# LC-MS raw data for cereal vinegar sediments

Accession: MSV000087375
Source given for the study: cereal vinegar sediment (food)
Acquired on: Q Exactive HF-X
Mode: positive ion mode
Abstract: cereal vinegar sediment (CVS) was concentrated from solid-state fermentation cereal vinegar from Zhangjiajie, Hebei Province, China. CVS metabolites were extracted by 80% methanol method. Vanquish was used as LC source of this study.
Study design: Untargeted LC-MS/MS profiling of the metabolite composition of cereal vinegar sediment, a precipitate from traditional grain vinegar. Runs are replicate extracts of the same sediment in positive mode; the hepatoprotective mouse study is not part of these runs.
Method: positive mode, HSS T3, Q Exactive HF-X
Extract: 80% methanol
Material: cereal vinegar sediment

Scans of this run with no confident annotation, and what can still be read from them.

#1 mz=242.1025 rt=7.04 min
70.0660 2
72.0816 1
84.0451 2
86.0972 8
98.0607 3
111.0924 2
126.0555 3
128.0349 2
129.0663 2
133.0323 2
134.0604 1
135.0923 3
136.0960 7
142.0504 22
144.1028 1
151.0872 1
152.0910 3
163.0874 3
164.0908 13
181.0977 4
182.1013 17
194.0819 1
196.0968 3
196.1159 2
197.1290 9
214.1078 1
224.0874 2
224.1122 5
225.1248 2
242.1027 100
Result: By mass alone: 142.0504 C6H8NO3+, 135.0923 C8H11N2+, 128.0349 C5H6NO3+, 126.0555 C6H8NO2+, 98.0607 C5H8NO+, 86.0972 C5H12N+, 84.0451 C4H6NO+, 70.0660 C4H8N+. Possible markers: 86.0972 (leucine or isoleucine immonium). No formula scored well. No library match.

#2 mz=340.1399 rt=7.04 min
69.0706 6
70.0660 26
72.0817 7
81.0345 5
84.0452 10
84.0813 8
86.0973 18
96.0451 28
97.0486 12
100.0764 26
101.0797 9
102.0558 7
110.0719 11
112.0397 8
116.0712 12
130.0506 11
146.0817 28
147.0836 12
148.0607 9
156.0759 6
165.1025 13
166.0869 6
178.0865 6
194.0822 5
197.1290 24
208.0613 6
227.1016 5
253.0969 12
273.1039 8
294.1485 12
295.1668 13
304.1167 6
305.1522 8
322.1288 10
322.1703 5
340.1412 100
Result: Losses from the precursor: C6H10O4 to 194.0822. By mass alone: 146.0817 C6H12NO3+, 130.0506 C5H8NO3+, 116.0712 C5H10NO2+, 100.0764 C5H10NO+, 96.0451 C5H6NO+, 86.0973 C5H12N+, 70.0660 C4H8N+. Possible markers: 86.0973 (leucine or isoleucine immonium), 70.0660 (proline immonium). Ranked ion formulas (unconfirmed): C16H22NO7+, score 0.71; C17H18N5O3+, score 0.28. If right, neutral C16H21NO7, [M+H]+. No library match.

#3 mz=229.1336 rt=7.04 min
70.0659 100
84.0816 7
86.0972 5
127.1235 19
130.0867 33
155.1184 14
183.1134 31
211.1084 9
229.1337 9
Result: Ion C14H17N2O+, likely [M+H]+ of C14H16N2O; structure open.
Possible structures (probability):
- 0.06 Nefiracetam, Cc1cccc(C)c1NC(=O)CN1CCCC1=O as [M+H-H2O]+
- 0.05 (2-methyl-1H-indol-3-yl)-pyrrolidin-2-ylmethanone, Cc1[nH]c2ccccc2c1C(=O)C1CCCN1 as [M+H]+
- 0.89 other

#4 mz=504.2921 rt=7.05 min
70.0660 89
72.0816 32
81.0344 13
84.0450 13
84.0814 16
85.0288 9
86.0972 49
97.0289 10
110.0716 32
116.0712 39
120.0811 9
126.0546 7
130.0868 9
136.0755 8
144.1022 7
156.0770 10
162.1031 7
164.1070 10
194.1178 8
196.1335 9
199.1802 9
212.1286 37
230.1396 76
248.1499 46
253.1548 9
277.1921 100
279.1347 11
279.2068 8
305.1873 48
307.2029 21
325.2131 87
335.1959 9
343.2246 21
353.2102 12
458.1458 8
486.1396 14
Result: Ion C23H42N3O9+, likely [M+H]+ of C23H41N3O9; structure open.

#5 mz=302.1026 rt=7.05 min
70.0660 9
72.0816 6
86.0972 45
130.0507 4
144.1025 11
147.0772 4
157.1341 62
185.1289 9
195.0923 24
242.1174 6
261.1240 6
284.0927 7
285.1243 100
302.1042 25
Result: Ion formula probably C16H16NO5+. This ion alone may not settle the call. Some main peaks are unassigned, so the spectrum may be mixed.

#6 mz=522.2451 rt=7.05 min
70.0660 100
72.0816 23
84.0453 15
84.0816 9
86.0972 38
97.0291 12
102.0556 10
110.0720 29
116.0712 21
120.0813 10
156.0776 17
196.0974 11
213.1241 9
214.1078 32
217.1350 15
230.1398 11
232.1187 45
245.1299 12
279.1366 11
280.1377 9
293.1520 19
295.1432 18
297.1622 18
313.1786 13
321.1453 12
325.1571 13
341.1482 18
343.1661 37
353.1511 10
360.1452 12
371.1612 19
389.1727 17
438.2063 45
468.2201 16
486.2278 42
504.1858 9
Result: Losses from the precursor: 2 H2O to 486.2278. By mass alone: 156.0776 C6H10N3O2+, 116.0712 C5H10NO2+, 110.0720 C5H8N3+, 97.0291 C5H5O2+, 86.0972 C5H12N+, 84.0453 C4H6NO+, 72.0816 C4H10N+, 70.0660 C4H8N+. Possible markers: 110.0720 (histidine immonium), 86.0972 (leucine or isoleucine immonium), 70.0660 (proline immonium). No formula scored well. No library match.

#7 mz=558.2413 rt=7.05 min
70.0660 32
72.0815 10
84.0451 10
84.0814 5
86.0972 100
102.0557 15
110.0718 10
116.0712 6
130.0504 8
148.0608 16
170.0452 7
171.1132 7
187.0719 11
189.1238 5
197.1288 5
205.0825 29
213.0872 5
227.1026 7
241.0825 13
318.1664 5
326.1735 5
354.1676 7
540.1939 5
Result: By mass alone: 130.0504 C5H8NO3+, 116.0712 C5H10NO2+, 110.0718 C5H8N3+, 102.0557 C4H8NO2+, 86.0972 C5H12N+, 84.0451 C4H6NO+, 72.0815 C4H10N+, 70.0660 C4H8N+. Possible markers: 86.0972 (leucine or isoleucine immonium), 70.0660 (proline immonium). No formula scored well. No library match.

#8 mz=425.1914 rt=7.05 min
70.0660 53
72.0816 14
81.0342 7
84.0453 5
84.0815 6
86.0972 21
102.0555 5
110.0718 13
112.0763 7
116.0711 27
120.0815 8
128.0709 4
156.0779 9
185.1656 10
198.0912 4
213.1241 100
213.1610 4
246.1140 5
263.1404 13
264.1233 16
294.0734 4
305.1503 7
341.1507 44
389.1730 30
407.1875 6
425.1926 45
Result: Losses from the precursor: 2 H2O to 389.1730, C6H10O5 to 263.1404. By mass alone: 120.0815 C8H10N+, 116.0711 C5H10NO2+, 112.0763 C6H10NO+, 110.0718 C5H8N3+, 86.0972 C5H12N+, 81.0342 C5H5O+, 72.0816 C4H10N+, 70.0660 C4H8N+. Possible markers: 86.0972 (leucine or isoleucine immonium), 70.0660 (proline immonium). Ranked ion formulas (unconfirmed): C20H29N2O8+, score 0.39. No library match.

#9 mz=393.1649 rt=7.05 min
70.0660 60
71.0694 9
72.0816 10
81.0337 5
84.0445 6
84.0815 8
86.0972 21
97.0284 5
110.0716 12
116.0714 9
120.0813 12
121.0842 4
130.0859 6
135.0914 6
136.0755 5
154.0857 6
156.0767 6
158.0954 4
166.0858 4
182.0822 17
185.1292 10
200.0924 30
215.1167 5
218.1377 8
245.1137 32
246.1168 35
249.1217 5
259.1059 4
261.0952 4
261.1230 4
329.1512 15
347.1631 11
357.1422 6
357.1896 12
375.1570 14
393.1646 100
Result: Losses from the precursor: H2O to 375.1570, CH2O2 + H2O to 329.1512. By mass alone: 120.0813 C8H10N+, 116.0714 C5H10NO2+, 86.0972 C5H12N+, 84.0815 C5H10N+, 84.0445 C4H6NO+, 72.0816 C4H10N+, 70.0660 C4H8N+. Possible markers: 120.0813 (phenylalanine immonium), 86.0972 (leucine or isoleucine immonium), 70.0660 (proline immonium). Ranked ion formulas (unconfirmed): C19H25N2O7+, score 0.84. If right, neutral C19H24N2O7, [M+H]+. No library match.

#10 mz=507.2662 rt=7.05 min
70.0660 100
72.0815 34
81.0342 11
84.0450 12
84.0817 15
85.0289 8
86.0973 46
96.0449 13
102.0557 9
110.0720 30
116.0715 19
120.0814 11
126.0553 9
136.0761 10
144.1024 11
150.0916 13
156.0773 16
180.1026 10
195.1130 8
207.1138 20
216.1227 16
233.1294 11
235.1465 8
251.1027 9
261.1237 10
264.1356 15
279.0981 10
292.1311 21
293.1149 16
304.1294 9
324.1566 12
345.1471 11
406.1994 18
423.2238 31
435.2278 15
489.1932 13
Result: By mass alone: 156.0773 C6H10N3O2+, 116.0715 C5H10NO2+, 110.0720 C5H8N3+, 96.0449 C5H6NO+, 86.0973 C5H12N+, 84.0817 C5H10N+, 72.0815 C4H10N+, 70.0660 C4H8N+. Possible markers: 110.0720 (histidine immonium), 86.0973 (leucine or isoleucine immonium), 84.0817 (lysine or pipecolate immonium). No formula scored well. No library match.

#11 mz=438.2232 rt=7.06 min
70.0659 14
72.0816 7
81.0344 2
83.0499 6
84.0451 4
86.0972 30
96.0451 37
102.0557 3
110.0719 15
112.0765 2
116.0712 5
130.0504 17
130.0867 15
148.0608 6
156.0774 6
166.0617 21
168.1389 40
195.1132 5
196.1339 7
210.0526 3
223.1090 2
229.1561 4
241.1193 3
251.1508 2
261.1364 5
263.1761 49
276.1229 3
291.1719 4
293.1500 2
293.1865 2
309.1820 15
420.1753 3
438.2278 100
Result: Losses from the precursor: C5H7NO3 to 309.1820. Ion formula probably C21H32N3O7+.

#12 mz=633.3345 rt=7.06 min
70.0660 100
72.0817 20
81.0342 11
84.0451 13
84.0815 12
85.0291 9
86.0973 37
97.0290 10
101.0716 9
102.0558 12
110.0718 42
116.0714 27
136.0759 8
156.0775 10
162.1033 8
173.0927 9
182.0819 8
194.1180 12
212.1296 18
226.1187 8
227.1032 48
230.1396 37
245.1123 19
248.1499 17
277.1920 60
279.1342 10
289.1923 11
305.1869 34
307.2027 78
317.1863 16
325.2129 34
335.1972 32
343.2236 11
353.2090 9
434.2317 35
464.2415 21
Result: Ion formula probably C29H45N8O8+. This ion alone may not settle the call.

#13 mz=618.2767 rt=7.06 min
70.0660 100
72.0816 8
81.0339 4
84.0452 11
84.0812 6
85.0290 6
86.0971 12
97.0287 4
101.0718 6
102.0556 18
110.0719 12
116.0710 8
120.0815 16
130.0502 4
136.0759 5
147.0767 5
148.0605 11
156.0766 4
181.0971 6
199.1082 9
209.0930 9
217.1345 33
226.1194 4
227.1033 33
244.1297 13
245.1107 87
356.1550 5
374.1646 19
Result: By mass alone: 120.0815 C8H10N+, 116.0710 C5H10NO2+, 110.0719 C5H8N3+, 102.0556 C4H8NO2+, 86.0971 C5H12N+, 84.0452 C4H6NO+, 72.0816 C4H10N+, 70.0660 C4H8N+. Possible markers: 120.0815 (phenylalanine immonium), 70.0660 (proline immonium). No formula scored well. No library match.

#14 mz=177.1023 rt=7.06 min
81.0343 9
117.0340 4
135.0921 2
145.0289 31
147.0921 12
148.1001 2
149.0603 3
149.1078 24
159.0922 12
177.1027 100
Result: Losses from the precursor: H2O to 159.0922, CO to 149.1078, CH2O to 147.0921. Ion C10H13N2O+, likely [M+H]+ of C10H12N2O; structure open.

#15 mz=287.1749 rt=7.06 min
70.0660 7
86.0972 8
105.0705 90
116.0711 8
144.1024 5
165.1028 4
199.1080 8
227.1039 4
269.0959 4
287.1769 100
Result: Ion formula probably C17H23N2O2+.
